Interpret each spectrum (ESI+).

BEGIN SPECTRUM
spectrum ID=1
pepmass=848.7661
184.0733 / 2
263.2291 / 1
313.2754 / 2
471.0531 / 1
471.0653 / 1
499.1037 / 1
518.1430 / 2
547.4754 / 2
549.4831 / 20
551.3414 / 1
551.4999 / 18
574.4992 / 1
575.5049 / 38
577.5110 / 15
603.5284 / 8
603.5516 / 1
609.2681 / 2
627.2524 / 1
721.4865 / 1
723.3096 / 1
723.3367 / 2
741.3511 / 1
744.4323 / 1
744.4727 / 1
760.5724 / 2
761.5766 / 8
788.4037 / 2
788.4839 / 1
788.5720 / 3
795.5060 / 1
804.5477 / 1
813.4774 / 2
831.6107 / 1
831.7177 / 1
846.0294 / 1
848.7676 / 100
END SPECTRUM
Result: The ion is C53H102NO6+. A better scan would help confirm this. Eluted at 12.8 min.

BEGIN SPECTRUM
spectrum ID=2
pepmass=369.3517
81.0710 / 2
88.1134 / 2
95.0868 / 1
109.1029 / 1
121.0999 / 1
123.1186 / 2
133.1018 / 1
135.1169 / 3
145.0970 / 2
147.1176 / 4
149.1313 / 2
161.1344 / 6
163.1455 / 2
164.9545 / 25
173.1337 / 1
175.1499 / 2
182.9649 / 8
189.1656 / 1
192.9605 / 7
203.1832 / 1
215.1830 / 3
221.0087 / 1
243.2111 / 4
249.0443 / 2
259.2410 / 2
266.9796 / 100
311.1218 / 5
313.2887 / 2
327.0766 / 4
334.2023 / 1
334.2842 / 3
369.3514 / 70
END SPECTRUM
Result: Ion formula probably C27H45+. This spectrum alone may not be enough to confirm it. Eluted at 15.2 min.

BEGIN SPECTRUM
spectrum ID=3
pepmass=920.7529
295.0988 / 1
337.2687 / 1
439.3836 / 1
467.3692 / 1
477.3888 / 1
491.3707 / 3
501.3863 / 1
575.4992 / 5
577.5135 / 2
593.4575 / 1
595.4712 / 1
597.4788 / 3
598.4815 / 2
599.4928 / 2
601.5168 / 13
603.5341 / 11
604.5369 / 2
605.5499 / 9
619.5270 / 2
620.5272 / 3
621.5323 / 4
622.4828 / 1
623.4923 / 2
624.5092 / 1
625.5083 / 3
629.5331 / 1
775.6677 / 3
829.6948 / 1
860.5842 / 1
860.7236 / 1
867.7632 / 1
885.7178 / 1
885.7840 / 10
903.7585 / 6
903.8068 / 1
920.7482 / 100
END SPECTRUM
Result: Ion formula probably C59H100NO6+. What was isolated is the M+2 isotope of that ion. Eluted at 9.7 min.

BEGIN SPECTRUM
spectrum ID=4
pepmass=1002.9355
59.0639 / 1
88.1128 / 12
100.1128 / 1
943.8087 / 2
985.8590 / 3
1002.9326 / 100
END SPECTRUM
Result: Low-mass fragments fit 100.1128 C6H14N+, 88.1128 C5H14N+. Eluted at 11.2 min.

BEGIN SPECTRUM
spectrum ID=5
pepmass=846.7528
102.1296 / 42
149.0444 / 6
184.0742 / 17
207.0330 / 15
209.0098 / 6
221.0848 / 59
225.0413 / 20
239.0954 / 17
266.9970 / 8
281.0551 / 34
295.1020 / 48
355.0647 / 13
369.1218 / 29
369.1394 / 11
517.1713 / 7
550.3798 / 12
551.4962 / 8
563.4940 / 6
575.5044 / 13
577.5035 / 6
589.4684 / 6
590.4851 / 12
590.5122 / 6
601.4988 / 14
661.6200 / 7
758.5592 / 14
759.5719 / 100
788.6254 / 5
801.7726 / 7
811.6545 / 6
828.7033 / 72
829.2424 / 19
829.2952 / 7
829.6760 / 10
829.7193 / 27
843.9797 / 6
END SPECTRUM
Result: Ion formula probably C53H100NO6+. Eluted at 9.4 min.

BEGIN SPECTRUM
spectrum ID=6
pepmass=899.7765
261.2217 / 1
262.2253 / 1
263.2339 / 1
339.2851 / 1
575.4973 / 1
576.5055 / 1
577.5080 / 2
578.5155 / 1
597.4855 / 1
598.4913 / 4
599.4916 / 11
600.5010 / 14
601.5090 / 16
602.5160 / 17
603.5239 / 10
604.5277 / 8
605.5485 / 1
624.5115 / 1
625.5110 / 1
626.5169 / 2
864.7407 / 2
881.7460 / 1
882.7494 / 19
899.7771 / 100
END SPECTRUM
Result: Ion formula probably C56H103N2O6+. This ion alone may not settle the call. Eluted at 10.1 min.
Peaks:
575.4973 C32H67N2O6+
577.5080 C36H67NO4+•
578.5155 C36H68NO4+
597.4855 C34H65N2O6+
599.4916 C38H65NO4+•
600.5010 C38H66NO4+
601.5090 C38H67NO4+•
602.5160 C38H68NO4+
603.5239 C38H69NO4+•
626.5169 C40H68NO4+
899.7771 C56H103N2O6+ precursor

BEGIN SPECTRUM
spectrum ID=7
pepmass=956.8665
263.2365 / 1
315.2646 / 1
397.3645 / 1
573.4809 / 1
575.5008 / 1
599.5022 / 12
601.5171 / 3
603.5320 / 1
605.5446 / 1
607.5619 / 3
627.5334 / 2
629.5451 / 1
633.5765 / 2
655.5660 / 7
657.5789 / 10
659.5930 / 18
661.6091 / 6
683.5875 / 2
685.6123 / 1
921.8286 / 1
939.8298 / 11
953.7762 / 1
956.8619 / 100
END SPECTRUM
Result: The ion is C61H114NO6+. A better scan would help confirm this. Eluted at 11.0 min.

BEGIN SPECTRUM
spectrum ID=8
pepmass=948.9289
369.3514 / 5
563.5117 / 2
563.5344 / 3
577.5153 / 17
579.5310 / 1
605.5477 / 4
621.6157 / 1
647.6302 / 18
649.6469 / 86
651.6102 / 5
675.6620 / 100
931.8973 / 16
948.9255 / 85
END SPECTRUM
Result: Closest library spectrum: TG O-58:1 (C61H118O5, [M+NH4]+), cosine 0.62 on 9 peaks; too weak to name it. Eluted at 12.2 min.

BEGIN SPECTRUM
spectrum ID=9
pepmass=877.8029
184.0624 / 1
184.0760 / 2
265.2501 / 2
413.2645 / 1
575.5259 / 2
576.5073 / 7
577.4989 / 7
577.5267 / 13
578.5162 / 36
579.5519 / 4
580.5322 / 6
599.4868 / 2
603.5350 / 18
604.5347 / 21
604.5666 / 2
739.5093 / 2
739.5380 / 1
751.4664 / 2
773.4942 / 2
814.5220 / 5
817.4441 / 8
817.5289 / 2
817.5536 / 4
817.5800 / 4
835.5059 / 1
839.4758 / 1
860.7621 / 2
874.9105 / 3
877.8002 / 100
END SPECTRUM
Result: Ion formula probably C55H106NO6+. What was isolated is the M+1 isotope of that ion. Eluted at 14.6 min.

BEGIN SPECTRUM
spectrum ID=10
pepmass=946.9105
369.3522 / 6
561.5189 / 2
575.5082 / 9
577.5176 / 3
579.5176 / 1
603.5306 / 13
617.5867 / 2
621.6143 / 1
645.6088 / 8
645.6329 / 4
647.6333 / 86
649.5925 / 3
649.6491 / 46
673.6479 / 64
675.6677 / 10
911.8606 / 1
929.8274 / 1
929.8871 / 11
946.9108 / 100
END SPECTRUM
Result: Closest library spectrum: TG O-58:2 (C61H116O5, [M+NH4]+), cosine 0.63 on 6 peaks; too weak to name it. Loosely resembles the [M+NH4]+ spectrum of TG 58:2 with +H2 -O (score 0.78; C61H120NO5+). Mass differences fit NH3 to 929.8871. Eluted at 11.9 min.

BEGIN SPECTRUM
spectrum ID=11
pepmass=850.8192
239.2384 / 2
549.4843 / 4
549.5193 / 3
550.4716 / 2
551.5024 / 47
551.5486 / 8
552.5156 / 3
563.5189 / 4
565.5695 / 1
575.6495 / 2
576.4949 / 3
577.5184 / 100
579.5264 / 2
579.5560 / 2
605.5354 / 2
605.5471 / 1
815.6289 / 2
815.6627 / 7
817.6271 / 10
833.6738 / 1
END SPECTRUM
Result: Ion formula probably C54H108NO5+. Eluted at 11.1 min.

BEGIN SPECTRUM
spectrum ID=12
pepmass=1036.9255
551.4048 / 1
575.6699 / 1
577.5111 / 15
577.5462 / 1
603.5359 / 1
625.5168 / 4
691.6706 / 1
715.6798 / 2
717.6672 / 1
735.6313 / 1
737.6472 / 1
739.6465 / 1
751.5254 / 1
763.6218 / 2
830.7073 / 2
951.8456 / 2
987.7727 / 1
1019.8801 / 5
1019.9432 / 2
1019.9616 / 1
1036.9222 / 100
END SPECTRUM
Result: Ion formula probably C67H122NO6+. Class: Glycerolipids. Eluted at 11.2 min.
Peaks:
577.5111 C36H67NO4+•
603.5359 C39H71O4+
625.5168 C41H69O4+
735.6313 C49H83O4+
737.6472 C49H85O4+
1036.9222 C67H122NO6+ precursor

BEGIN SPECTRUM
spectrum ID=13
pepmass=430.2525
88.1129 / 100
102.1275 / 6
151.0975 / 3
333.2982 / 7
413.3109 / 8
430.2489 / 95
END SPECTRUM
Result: Low-mass fragments fit 102.1275 C6H16N+, 88.1129 C5H14N+. Eluted at 12.8 min.

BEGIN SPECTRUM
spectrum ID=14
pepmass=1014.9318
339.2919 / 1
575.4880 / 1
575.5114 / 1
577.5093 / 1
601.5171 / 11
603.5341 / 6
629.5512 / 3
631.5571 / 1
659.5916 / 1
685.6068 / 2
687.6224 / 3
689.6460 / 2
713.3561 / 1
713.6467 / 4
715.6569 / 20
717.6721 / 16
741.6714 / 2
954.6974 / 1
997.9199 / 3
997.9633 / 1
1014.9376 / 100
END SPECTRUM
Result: Ion formula probably C65H122NO6+. What was isolated is the M+2 isotope of that ion. Eluted at 11.7 min.

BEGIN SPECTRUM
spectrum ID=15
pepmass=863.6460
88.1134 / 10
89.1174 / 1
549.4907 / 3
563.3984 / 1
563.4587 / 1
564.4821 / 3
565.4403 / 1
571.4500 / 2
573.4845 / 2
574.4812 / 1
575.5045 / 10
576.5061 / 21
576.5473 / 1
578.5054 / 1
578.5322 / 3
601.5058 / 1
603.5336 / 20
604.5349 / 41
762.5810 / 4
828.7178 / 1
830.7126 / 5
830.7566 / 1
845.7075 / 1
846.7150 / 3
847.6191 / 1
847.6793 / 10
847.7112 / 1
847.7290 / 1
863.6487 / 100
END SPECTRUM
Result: Ion formula probably C53H92KO6+. Eluted at 9.8 min.
Peaks:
549.4907 C35H65O4+
571.4500 C35H64KO3+
575.5045 C37H67O4+
576.5061 C39H69K+•
603.5336 C39H71O4+
604.5349 C41H73K+•
863.6487 C53H92KO6+ precursor

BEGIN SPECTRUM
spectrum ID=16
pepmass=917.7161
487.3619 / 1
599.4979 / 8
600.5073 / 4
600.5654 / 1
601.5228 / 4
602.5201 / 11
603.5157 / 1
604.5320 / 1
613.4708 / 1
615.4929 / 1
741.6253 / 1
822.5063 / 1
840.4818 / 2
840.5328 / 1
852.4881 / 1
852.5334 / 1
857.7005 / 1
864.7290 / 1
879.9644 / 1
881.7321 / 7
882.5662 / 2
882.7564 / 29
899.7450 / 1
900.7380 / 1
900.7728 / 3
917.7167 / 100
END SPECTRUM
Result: The ion is C57H98NaO7+. This ion alone may not settle the call. Eluted at 9.2 min.

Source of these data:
Sample origin: Homo sapiens
This injection: material: plasma; clinical group: metabolic syndrome; time: visit 1
Dataset: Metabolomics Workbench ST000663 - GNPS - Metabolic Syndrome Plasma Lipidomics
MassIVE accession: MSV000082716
